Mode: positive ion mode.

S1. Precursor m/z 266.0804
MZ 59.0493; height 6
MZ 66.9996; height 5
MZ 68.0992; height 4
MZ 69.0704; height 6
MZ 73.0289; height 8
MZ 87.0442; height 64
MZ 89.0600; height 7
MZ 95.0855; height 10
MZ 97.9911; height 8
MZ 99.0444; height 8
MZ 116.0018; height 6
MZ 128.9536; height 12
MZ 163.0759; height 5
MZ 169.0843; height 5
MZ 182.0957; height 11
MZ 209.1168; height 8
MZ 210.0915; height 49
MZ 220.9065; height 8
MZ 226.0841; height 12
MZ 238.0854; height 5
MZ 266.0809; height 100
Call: Best ion formula, uncertain: C16H12NO3+. Elutes at 3.7 min.

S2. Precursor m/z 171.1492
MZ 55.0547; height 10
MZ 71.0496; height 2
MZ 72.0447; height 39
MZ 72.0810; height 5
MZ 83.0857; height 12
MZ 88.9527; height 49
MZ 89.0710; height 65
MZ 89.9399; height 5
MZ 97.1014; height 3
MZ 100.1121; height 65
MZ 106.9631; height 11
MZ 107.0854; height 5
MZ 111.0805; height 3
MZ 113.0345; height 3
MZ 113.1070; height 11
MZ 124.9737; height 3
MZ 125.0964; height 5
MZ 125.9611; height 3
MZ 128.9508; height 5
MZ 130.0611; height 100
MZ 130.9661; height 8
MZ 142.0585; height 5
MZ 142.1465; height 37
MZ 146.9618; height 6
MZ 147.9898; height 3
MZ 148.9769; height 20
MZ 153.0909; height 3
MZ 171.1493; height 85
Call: C9H19N2O+; most likely C9H18N2O as [M+H]+. No structure assigned. (p = 0.80). Elutes at 3.7 min.
Ranked candidates for C9H18N2O [M+H]+: 25% 2-amino-N-cyclohexylpropanamide, CC(N)C(=O)NC1CCCCC1 | 12% 1-Cyclohexyl-3-ethylurea, CCNC(=O)NC1CCCCC1 | 63% not listed
Fragment ions: 55.0547 C4H7+ | 72.0447 C3H6NO+ loss of C6H13N | 72.0810 C4H10N+ loss of C5H9NO | 83.0857 C6H11+ loss of C3H8N2O | 89.0710 C3H9N2O+ loss of C6H10 | 100.1121 C6H14N+ loss of C3H5NO | 107.0854 C8H11+ loss of CH8N2O | 113.1070 C6H13N2+ loss of C3H6O | 125.0964 C8H13O+ loss of CH6N2 | 171.1493 precursor

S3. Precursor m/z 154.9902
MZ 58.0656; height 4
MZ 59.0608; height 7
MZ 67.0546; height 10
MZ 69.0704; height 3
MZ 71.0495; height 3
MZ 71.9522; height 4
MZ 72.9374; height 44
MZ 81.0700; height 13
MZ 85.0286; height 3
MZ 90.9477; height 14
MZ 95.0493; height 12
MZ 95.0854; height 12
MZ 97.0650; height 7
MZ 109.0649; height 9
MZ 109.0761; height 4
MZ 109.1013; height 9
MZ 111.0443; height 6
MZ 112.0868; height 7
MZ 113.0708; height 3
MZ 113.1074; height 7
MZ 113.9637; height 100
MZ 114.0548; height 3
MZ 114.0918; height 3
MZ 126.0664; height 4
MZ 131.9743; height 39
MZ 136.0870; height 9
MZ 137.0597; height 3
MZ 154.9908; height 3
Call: Likely iron adduct ion: FeC4H7N2O+. (p = 0.96). Elutes at 3.7 min.

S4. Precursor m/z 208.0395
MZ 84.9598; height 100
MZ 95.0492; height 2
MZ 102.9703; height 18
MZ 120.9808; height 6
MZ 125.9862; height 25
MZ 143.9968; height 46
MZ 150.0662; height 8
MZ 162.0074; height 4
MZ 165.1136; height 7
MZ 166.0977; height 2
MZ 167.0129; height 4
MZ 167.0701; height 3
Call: Reads as inorganic or metal-containing ion. (p = 0.80). Elutes at 3.7 min.

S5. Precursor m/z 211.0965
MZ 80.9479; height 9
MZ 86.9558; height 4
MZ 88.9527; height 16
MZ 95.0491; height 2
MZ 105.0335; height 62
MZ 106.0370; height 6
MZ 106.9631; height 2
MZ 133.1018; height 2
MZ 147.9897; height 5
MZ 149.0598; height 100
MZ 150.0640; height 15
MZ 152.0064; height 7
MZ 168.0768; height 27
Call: Tentatively 2-(2-Hydroxyethoxy)ethyl benzoate, O=C(OCCOCCO)c1ccccc1 (C11H14O4, [M+H]+). Likely class: Benzene and substituted derivatives. (p = 0.57). Elutes at 3.7 min.
Ranked candidates for C11H14O4 [M+H]+: 57% 2-(2-Hydroxyethoxy)ethyl benzoate, O=C(OCCOCCO)c1ccccc1 | 43% not listed
Fragment ions: 105.0335 C7H5O+ | 149.0598 C9H9O2+ loss of C2H6O2

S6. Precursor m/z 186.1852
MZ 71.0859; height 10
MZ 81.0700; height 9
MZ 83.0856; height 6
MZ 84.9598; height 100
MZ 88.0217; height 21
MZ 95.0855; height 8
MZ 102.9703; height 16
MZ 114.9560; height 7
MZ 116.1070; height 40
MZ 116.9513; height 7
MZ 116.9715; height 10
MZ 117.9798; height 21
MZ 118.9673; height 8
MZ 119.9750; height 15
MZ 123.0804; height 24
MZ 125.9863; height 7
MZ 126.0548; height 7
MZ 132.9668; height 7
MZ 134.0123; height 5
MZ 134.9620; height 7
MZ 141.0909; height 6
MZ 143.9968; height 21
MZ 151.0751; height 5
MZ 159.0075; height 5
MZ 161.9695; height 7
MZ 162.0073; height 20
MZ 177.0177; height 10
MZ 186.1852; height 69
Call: Best ion formula, uncertain: C11H24NO+. Some main peaks are unassigned, so the spectrum may be mixed. Elutes at 3.8 min.

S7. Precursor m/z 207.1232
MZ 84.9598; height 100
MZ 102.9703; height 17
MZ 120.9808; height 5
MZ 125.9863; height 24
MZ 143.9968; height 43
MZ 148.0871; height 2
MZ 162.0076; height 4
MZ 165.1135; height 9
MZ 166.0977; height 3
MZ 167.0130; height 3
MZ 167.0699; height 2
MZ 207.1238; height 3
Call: Best ion formula, uncertain: C10H15N4O+. This spectrum alone may not be enough to confirm it. Some main peaks are unassigned, so the spectrum may be mixed. Elutes at 3.8 min.

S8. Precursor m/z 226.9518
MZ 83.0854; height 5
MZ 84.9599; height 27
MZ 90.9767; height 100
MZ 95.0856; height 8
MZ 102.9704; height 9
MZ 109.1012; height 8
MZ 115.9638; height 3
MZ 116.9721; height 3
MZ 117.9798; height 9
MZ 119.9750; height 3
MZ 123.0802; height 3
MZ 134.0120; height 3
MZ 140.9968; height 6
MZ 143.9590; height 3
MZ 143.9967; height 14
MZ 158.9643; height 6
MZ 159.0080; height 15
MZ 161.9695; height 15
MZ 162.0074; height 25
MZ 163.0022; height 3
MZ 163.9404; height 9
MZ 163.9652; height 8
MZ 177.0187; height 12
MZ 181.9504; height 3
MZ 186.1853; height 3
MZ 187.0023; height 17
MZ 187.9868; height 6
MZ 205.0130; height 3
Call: Likely salt cluster ion: C3HO4F3Na3+. (p = 0.94). Elutes at 3.8 min.

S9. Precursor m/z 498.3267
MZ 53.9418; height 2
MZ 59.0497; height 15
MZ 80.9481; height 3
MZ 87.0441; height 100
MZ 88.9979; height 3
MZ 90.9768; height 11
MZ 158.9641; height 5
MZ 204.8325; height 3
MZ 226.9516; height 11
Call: C23H48NO10+; most likely C23H44O10 as [M+NH4]+. No structure assigned. (p = 0.74). Elutes at 3.8 min.
Ranked candidates for C23H44O10 [M+NH4]+: 6% CC(=O)OCCOCC(C)OCC(C)OCC(C)OCC(C)OCC(C)OCCOC(C)=O (in silico) | 5% CC(COC(C)COC(C)COC(C)COC(C)COC(C)COC(C)COC=O)OC=O (in silico) | 89% not listed
Fragment ions: 59.0497 C3H7O+ | 87.0441 C4H7O2+

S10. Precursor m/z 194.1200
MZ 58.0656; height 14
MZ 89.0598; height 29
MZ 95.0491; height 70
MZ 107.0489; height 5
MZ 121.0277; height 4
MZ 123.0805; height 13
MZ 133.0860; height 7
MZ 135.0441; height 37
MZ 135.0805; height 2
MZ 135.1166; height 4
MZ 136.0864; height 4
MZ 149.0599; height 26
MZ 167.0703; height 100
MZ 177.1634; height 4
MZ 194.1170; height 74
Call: C11H16NO2+; most likely C11H15NO2 as [M+H]+. No structure assigned. (p = 0.87). Elutes at 3.8 min.
Fragment ions: 58.0656 C3H8N+ | 95.0491 C6H7O+ loss of C5H9NO | 107.0489 C7H7O+ loss of C4H9NO | 123.0805 C8H11O+ loss of C3H5NO | 135.0441 C8H7O2+ loss of C3H9N | 149.0599 C9H9O2+ loss of C2H7N | 194.1170 precursor

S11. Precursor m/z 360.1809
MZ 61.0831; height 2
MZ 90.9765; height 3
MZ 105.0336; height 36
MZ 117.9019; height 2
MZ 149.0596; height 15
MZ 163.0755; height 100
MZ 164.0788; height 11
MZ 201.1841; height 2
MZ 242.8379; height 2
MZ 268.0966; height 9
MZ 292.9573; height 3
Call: Tentatively Di(propylene glycol) dibenzoate, CC(COCC(C)OC(=O)c1ccccc1)OC(=O)c1ccccc1 (C20H22O5, [M+NH4]+). Likely class: Benzene and substituted derivatives. (p = 0.61). Elutes at 3.8 min.
Ranked candidates for C20H22O5 [M+NH4]+: 61% Di(propylene glycol) dibenzoate, CC(COCC(C)OC(=O)c1ccccc1)OC(=O)c1ccccc1 | 14% 2-(2-benzoyloxypropoxy)propyl benzoate, CC(COC(=O)c1ccccc1)OCC(C)OC(=O)c1ccccc1 | 6% 2-(1-benzoyloxypropan-2-yloxy)propyl benzoate, CC(COC(=O)c1ccccc1)OC(C)COC(=O)c1ccccc1 | 4% 3-(3-benzoyloxypropoxy)propyl benzoate, O=C(OCCCOCCCOC(=O)c1ccccc1)c1ccccc1 | 15% not listed
Fragment ions: 105.0336 C7H5O+ | 149.0596 C9H9O2+ | 163.0755 C10H11O2+

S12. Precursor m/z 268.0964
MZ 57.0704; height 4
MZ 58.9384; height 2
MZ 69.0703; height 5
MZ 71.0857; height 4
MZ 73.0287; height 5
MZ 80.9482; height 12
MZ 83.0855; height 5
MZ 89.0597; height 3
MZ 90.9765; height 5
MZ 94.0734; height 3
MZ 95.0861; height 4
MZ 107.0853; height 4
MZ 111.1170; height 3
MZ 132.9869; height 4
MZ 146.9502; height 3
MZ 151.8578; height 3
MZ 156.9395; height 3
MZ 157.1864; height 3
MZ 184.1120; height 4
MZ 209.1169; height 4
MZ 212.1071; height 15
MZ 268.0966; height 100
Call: Best ion formula, uncertain: C16H14NO3+. Elutes at 3.9 min.

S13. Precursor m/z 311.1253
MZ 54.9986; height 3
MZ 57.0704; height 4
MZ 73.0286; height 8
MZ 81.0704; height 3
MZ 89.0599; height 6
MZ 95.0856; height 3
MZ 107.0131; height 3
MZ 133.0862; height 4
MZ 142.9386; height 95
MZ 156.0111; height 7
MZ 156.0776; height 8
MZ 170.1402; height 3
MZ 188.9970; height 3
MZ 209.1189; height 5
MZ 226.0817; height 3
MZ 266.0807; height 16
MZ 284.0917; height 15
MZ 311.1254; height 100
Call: Best ion formula, uncertain: C19H19O4+. This ion alone may not settle the call. Some main peaks are unassigned, so the spectrum may be mixed. Elutes at 3.9 min.

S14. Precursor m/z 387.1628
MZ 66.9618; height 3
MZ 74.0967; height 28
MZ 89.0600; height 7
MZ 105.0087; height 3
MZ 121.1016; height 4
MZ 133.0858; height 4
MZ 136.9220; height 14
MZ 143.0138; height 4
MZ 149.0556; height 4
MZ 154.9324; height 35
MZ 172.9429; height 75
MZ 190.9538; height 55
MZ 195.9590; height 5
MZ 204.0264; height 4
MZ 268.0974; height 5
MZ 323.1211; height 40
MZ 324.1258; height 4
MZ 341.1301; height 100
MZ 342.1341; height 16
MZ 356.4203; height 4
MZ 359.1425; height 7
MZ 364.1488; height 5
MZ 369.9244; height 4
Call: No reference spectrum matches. Formula: undetermined. Fragments with one fitting formula: 89.0600 C4H9O2+, 74.0967 C4H12N+. Elutes at 3.9 min.

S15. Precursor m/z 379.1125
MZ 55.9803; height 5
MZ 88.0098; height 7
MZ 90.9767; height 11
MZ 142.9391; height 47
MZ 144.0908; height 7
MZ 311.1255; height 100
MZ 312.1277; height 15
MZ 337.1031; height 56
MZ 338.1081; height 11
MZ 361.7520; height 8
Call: Best ion formula, uncertain: C20H20NaO6+. This scan alone may not settle the call. (p = 0.67). Elutes at 3.9 min.
Fragment ions: 337.1031 C18H18NaO5+ loss of C2H2O

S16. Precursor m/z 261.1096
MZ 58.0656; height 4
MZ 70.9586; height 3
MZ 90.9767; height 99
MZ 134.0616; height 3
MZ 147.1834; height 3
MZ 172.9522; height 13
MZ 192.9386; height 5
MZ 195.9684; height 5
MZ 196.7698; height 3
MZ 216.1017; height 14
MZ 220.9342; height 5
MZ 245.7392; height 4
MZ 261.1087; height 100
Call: The ion is C13H18NaO4+. This ion alone may not settle the call. Some main peaks are unassigned, so the spectrum may be mixed. Elutes at 3.9 min.

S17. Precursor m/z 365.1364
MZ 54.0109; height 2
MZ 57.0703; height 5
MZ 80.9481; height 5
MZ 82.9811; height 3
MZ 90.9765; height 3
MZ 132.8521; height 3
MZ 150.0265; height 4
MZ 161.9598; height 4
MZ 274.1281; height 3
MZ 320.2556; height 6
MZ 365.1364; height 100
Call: The ion is C20H22NaO5+. This ion alone may not settle the call. Elutes at 3.9 min.

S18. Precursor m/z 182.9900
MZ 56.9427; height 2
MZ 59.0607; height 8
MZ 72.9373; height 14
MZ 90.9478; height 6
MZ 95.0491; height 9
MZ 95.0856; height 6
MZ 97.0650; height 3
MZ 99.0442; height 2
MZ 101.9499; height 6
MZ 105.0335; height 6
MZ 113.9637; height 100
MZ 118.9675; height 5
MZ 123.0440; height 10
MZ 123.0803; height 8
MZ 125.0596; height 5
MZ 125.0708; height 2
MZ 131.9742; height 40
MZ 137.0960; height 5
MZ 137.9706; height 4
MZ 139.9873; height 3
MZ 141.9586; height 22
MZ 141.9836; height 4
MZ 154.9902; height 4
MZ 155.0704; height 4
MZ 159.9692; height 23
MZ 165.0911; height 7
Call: Reads as inorganic or metal-containing ion. This scan alone may not settle the call. (p = 0.78). Elutes at 3.9 min.

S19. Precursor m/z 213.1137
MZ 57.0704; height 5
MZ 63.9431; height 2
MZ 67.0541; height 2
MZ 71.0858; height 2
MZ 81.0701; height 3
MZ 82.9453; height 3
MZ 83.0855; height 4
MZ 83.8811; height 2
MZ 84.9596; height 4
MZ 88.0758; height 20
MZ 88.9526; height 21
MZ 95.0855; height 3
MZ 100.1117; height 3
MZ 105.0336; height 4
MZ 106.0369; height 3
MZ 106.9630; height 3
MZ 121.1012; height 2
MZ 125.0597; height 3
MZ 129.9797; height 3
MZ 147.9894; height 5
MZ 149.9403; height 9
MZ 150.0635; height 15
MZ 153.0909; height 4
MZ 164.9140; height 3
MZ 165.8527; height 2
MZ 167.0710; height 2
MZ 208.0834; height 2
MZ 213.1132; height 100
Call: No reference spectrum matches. Formula: undetermined. Precursor loses C2H6O to 167.0710, C5H8O4 to 81.0701. Fragments with one fitting formula: 121.1012 C9H13+, 100.1117 C6H14N+, 95.0855 C7H11+, 83.0855 C6H11+, 81.0701 C6H9+, 71.0858 C5H11+, 67.0541 C5H7+, 57.0704 C4H9+. Elutes at 3.9 min.

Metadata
Organism: Homo sapiens
Acquired on: Q Exactive
Study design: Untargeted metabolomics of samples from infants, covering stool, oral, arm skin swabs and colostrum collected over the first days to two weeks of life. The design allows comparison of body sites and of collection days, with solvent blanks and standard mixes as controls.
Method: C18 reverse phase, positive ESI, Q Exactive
Run type: standard
Extract: ethanol-water (9:1)
Repository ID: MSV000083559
